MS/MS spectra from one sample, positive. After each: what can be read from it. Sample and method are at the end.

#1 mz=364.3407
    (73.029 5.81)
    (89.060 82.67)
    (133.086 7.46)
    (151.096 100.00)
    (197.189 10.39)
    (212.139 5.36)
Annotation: Tentatively 2-[2-(2-tetradecoxyethoxy)ethoxy]ethanol, CCCCCCCCCCCCCCOCCOCCOCCO or a related isomer (C20H42O4, [M+NH4]+). (p = 0.58). Eluted at 495 s.
Annotated peaks: 73.029 C3H5O2+ | 151.096 C6H15O4+ | 197.189 C13H25O+ (C7H21NO3 lost)
Candidates for C20H42O4 [M+NH4]+, with the chance of each: 2-[2-(2-tetradecoxyethoxy)ethoxy]ethanol, CCCCCCCCCCCCCCOCCOCCOCCO, p=0.58 | something else, p=0.42

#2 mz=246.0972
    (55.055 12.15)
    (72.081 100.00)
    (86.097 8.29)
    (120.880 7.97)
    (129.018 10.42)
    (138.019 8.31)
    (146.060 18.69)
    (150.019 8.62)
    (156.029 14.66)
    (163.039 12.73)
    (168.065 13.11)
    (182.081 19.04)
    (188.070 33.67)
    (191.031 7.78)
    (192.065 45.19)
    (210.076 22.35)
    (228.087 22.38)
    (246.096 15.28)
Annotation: Ion C10H16NO6+, likely [M+H]+ of C10H15NO6; structure open. (p = 0.77). Eluted at 44 s.
Annotated peaks: 55.055 C4H7+ (C6H9NO6 lost) | 72.081 C4H10N+ (C6H6O6 lost) | 86.097 C5H12N+ (C5H4O6 lost) | 129.018 C5H5O4+ (C5H11NO2 lost) | 146.060 C9H8NO+ (CH8O5 lost) | 150.019 C7H4NO3+ (C3H12O3 lost) | 156.029 C6H6NO4+ (C4H10O2 lost) | 163.039 C9H7O3+ (CH9NO3 lost) | 168.065 C8H10NO3+ (C2H6O3 lost) | 182.081 C9H12NO3+ (CH2O2 + H2O lost) | 192.065 C10H10NO3+ (3 H2O lost) | 210.076 C10H12NO4+ (2 H2O lost) | 228.087 C10H14NO5+ (H2O lost) | 246.096 C10H16NO6+ precursor

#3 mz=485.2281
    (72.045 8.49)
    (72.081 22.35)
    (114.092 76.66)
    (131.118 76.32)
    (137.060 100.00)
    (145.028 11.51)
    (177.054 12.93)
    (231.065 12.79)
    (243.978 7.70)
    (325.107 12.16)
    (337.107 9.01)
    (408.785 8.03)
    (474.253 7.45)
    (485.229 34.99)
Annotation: Fragments with one fitting formula: 72.081 C4H10N+, 72.045 C3H6NO+. Candidate ion formulas, none certain: C26H33N2O7+, score 0.37. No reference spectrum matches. Eluted at 87 s.

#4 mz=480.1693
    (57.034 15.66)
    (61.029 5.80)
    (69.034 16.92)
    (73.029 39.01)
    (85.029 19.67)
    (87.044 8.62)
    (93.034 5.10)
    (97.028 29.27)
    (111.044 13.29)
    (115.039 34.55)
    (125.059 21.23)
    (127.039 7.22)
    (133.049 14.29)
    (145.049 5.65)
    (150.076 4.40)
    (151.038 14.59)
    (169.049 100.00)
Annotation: Ion C19H30NO13+, likely [M+NH4]+ of C19H26O13; structure open. (p = 0.95). Eluted at 35 s.
Annotated peaks: 57.034 C3H5O+ | 61.029 C2H5O2+ | 69.034 C4H5O+ | 73.029 C3H5O2+ | 85.029 C4H5O2+ | 87.044 C4H7O2+ | 93.034 C6H5O+ | 97.028 C5H5O2+ | 111.044 C6H7O2+ | 115.039 C5H7O3+ | 125.059 C7H9O2+ | 127.039 C6H7O3+ | 133.049 C5H9O4+ | 150.076 C5H12NO4+

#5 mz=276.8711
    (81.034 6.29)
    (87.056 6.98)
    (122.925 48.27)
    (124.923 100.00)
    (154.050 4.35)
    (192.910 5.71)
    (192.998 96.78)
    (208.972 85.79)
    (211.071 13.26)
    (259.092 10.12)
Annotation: No formula scored well. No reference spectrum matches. Eluted at 14 s.

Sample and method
Sample origin: Solanum tuberosum
MS platform: Orbitrap
Material: tuber skin (periderm)
Extract: methanol with 1% acetic acid
Tags: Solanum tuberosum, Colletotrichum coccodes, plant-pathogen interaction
